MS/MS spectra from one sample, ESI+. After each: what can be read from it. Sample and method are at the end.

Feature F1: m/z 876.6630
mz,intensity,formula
97.1014,9,C7H13+
111.1172,6,C8H15+
117.0912,18,C6H13O2+
131.0705,6,C6H11O3+
133.0862,100,C6H13O3+
175.0969,4,C8H15O4+
177.1125,27,C8H17O4+
Interpretation: C44H94NO15+; most likely C44H90O15 as [M+NH4]+. No structure assigned. Class: Organooxygen compounds. tR 577 s.
Chance of each structure for C44H90O15 [M+NH4]+: CCCCCCCCCCCCCCCCOCCOCCOCCOCCOCCOCCOCCOCCOCCOCCOCCOCCOCCOCCO: 48%; something else: 52%

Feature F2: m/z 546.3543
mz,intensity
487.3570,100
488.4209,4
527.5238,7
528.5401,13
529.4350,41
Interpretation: Ion formula probably C26H54NNaO7P+. This scan alone may not settle the call. tR 560 s.

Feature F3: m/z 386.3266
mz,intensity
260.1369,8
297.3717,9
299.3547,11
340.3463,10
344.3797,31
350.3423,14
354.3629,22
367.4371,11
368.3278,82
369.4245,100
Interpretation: Ion formula probably C22H44NO4+. Some main peaks are unassigned, so the spectrum may be mixed. tR 603 s.

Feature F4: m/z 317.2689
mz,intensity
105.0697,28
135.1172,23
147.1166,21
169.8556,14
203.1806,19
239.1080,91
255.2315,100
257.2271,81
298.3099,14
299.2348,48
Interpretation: Ion formula probably C18H37O4+. tR 518 s.

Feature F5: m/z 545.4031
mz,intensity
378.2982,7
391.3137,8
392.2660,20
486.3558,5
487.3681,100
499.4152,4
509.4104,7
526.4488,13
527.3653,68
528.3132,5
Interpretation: The ion is C28H58NaO8+. This ion alone may not settle the call. Some main peaks are unassigned, so the spectrum may be mixed. tR 536 s.

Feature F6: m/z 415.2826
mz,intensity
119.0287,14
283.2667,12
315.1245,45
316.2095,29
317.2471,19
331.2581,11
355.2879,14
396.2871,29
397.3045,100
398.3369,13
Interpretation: Ion formula probably C24H40NaO4+. This ion alone may not settle the call. Some main peaks are unassigned, so the spectrum may be mixed. tR 586 s.

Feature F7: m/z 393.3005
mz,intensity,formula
95.0854,5,C7H11+
123.1171,5,C9H15+
125.1325,5,C9H17+
135.1171,15,C10H15+
153.1274,6,C10H17O+
177.1643,5,C13H21+
223.2056,5,C15H27O+
259.2424,100,C19H31+
287.2370,7,C20H31O+
375.2658,7,
Interpretation: C24H41O4+; most likely C24H40O4 as [M+H]+. No structure assigned. Class: Prenol lipids. tR 589 s.

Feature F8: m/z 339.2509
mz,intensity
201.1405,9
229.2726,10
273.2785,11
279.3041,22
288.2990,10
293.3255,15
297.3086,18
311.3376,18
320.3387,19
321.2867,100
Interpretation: Ion formula probably C18H36NaO4+. This ion alone may not settle the call. Some main peaks are unassigned, so the spectrum may be mixed. tR 522 s.

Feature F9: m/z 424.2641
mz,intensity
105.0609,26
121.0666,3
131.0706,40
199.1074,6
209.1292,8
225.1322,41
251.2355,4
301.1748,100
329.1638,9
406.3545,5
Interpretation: The ion is C30H34NO+. This scan alone may not settle the call. Some main peaks are unassigned, so the spectrum may be mixed. tR 573 s.

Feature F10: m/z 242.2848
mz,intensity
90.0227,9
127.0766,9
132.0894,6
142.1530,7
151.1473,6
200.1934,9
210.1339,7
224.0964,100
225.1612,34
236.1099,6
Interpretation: Ion formula probably C16H36N+. Some main peaks are unassigned, so the spectrum may be mixed. tR 556 s.

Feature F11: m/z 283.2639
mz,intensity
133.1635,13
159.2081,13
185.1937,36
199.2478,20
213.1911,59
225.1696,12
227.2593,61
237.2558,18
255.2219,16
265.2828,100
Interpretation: Ion formula probably C18H35O2+. This scan alone may not settle the call. Some main peaks are unassigned, so the spectrum may be mixed. tR 614 s.

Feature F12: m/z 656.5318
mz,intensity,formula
97.1013,10,C7H13+
99.1168,4,
111.1171,5,C8H15+
117.0912,10,C6H13O2+
131.0705,4,
133.0862,100,
177.1125,29,
Interpretation: [M+NH4]+ of C34H70O10; a weak lead is CCCCCCCCCCCCCCCCOCCOCCOCCOCCOCCOCCOCCOCCOCCO or something close to it. Class: Organooxygen compounds. tR 620 s.
Chance of each structure for C34H70O10 [M+NH4]+: CCCCCCCCCCCCCCCCOCCOCCOCCOCCOCCOCCOCCOCCOCCO: 62%; something else: 38%

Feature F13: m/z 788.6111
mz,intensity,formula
97.1014,11,C7H13+
99.1170,4,
111.1171,5,C8H15+
117.0912,15,C6H13O2+
131.0703,5,C6H11O3+
133.0862,100,C6H13O3+
177.1125,29,C8H17O4+
221.1387,4,
Interpretation: [M+NH4]+ of C40H82O13; a weak lead is CCCCCCCCCCCCCCCCOCCOCCOCCOCCOCCOCCOCCOCCOCCOCCOCCOCCO or something close to it. Class: Organooxygen compounds. tR 592 s.
Chance of each structure for C40H82O13 [M+NH4]+: CCCCCCCCCCCCCCCCOCCOCCOCCOCCOCCOCCOCCOCCOCCOCCOCCOCCO: 58%; CCCCCCCCC(CCCCCC)COCCOCCOCCOCCOCCOCCOCCOCCOCCOCCOCCOCCO: 4%; something else: 38%

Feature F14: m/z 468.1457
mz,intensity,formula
105.0701,100,C8H9+
167.9940,6,C7H6NS2+
301.1594,22,C22H21O+
364.0832,50,C21H18NOS2+
390.0992,5,C23H20NOS2+ (C6H6 lost)
468.1461,87,C29H26NOS2+ (precursor)
Interpretation: Ion formula probably C29H26NOS2+. tR 546 s.

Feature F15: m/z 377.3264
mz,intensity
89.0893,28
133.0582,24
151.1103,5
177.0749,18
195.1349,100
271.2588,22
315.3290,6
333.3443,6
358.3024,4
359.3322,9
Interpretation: The ion is C21H45O5+. This scan alone may not settle the call. Some main peaks are unassigned, so the spectrum may be mixed. tR 519 s.

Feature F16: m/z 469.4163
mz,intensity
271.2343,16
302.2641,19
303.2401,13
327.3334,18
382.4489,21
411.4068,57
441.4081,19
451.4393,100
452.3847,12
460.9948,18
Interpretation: Ion formula probably C31H53N2O+. This scan alone may not settle the call. Some main peaks are unassigned, so the spectrum may be mixed. tR 564 s.

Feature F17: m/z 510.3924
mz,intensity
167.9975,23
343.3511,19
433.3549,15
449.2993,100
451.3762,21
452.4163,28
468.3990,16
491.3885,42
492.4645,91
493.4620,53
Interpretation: Ion formula probably C26H57NO6P+. Some main peaks are unassigned, so the spectrum may be mixed. tR 618 s.

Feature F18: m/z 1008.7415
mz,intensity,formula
97.1016,7,C7H13+
111.1175,6,C8H15+
113.0603,4,C6H9O2+
117.0912,18,C6H13O2+
131.0700,9,C6H11O3+
133.0862,100,C6H13O3+
175.0970,4,
177.1127,24,C8H17O4+
856.3803,3,
958.3010,4,
Interpretation: [M+NH4]+ of C50H102O18; a weak lead is CCCCCCCCCCCCCCCCOCCOCCOCCOCCOCCOCCOCCOCCOCCOCCOCCOCCOCCOCCOCCOCCOCCO or something close to it. tR 557 s.
Chance of each structure for C50H102O18 [M+NH4]+: CCCCCCCCCCCCCCCCOCCOCCOCCOCCOCCOCCOCCOCCOCCOCCOCCOCCOCCOCCOCCOCCOCCO: 50%; something else: 50%

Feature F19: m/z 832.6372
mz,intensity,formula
97.1013,10,C7H13+
111.1170,7,C8H15+
117.0911,17,C6H13O2+
131.0704,7,C6H11O3+
133.0862,100,C6H13O3+
135.1021,3,
175.0974,4,
177.1124,29,C8H17O4+
466.1297,4,
Interpretation: [M+NH4]+ of C42H86O14; a weak lead is CCCCCCCCCCCCCCCCOCCOCCOCCOCCOCCOCCOCCOCCOCCOCCOCCOCCOCCO or something close to it. Class: Organooxygen compounds. tR 584 s.
Chance of each structure for C42H86O14 [M+NH4]+: CCCCCCCCCCCCCCCCOCCOCCOCCOCCOCCOCCOCCOCCOCCOCCOCCOCCOCCO: 56%; something else: 44%

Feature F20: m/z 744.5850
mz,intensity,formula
97.1013,10,C7H13+
99.1170,4,
111.1170,6,C8H15+
117.0911,12,C6H13O2+
131.0705,4,C6H11O3+
133.0862,100,C6H13O3+
135.1018,3,
177.1125,29,C8H17O4+
221.1390,3,
Interpretation: [M+NH4]+ of C38H78O12; a weak lead is CCCCCCCCCCCCCCCCOCCOCCOCCOCCOCCOCCOCCOCCOCCOCCOCCO or something close to it. tR 602 s.
Chance of each structure for C38H78O12 [M+NH4]+: CCCCCCCCCCCCCCCCOCCOCCOCCOCCOCCOCCOCCOCCOCCOCCOCCO: 62%; something else: 38%

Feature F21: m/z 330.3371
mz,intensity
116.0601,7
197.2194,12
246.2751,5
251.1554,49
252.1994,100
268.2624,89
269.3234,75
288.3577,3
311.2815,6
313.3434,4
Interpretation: Ion formula probably C20H44NO2+. Some main peaks are unassigned, so the spectrum may be mixed. tR 516 s.

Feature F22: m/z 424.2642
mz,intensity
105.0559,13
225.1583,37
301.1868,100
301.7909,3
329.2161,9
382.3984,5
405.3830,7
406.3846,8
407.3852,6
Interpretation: The ion is C30H34NO+. This scan alone may not settle the call. Some main peaks are unassigned, so the spectrum may be mixed. tR 612 s.

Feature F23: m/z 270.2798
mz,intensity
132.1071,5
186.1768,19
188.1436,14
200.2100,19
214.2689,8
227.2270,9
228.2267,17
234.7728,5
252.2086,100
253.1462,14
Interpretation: Ion formula probably C17H36NO+. This scan alone may not settle the call. Some main peaks are unassigned, so the spectrum may be mixed. tR 584 s.

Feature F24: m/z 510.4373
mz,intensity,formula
97.1014,7,C7H13+
104.1071,13,
105.0700,9,C8H9+
111.1171,4,C8H15+
133.0862,100,
177.1125,26,
195.1232,6,C8H19O5+
239.1494,5,C10H23O6+
283.1755,18,C12H27O7+
493.4125,6,C27H57O7+ (NH3 lost)
Interpretation: [M+NH4]+ of C27H56O7; a weak lead is CCCCCCCCCCCCCCCOCCOCCOCCOCCOCCOCCO or something close to it. Class: Organooxygen compounds. tR 598 s.
Chance of each structure for C27H56O7 [M+NH4]+: CCCCCCCCCCCCCCCOCCOCCOCCOCCOCCOCCO: 27%; something else: 73%

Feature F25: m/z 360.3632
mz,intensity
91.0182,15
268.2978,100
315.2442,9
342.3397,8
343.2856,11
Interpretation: Ion formula probably C25H46N+. tR 548 s.

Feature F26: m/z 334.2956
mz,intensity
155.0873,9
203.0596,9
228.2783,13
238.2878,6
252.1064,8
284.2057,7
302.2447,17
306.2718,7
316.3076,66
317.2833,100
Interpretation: Ion formula probably C18H40NO4+. This ion alone may not settle the call. Some main peaks are unassigned, so the spectrum may be mixed. tR 521 s.

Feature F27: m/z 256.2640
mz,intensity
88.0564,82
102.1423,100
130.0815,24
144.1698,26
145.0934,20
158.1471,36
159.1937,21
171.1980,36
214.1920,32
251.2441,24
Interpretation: Ion formula probably C16H34NO+. This scan alone may not settle the call. Some main peaks are unassigned, so the spectrum may be mixed. tR 568 s.

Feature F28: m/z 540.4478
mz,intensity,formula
97.1014,6,C7H13+
111.1171,5,C8H15+
117.0911,8,C6H13O2+
133.0863,100,
177.1127,28,
221.1396,3,
239.1509,4,
241.2546,3,
285.2791,3,
327.2018,9,C14H31O8+
Interpretation: C28H62NO8+; most likely C28H58O8 as [M+NH4]+. No structure assigned. This scan alone may not settle the call. tR 538 s.
Chance of each structure for C28H58O8 [M+NH4]+: CCCCCCCCCCCCCCOCCOCCOCCOCCOCCOCCOCCO: 23%; something else: 77%

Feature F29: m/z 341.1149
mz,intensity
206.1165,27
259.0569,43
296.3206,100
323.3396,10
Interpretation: The ion is C19H21N2S2+. This scan alone may not settle the call. Some main peaks are unassigned, so the spectrum may be mixed. tR 552 s.

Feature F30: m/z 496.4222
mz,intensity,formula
97.1013,6,C7H13+
111.1169,4,
117.0912,5,C6H13O2+
133.0861,100,
177.1124,29,
195.1230,5,C8H19O5+
239.1493,5,C10H23O6+
283.1756,18,C12H27O7+
285.2789,4,
479.3940,6,C26H55O7+ (NH3 lost)
Interpretation: [M+NH4]+ of C26H54O7; a weak lead is 3,6,9,12,15,18-Hexaoxadotriacontan-1-ol, CCCCCCCCCCCCCCOCCOCCOCCOCCOCCOCCO or something close to it. Class: Organooxygen compounds. tR 545 s.
Chance of each structure for C26H54O7 [M+NH4]+: 3,6,9,12,15,18-Hexaoxadotriacontan-1-ol, CCCCCCCCCCCCCCOCCOCCOCCOCCOCCOCCO: 41%; CCCCCCCCCCCCC(C)OCCOCCOCCOCCOCCOCCO (in silico): 7%; something else: 52%

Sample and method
Source: Homo sapiens
Acquired on: LTQ Orbitrap Velos
Preparation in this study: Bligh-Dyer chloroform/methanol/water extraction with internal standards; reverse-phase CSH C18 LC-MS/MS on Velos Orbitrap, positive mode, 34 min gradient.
Sample: treatment: viral protein NSP5 C145A mutant plasmid; material: cells; strain: HEK293T; time: 48 h
Title: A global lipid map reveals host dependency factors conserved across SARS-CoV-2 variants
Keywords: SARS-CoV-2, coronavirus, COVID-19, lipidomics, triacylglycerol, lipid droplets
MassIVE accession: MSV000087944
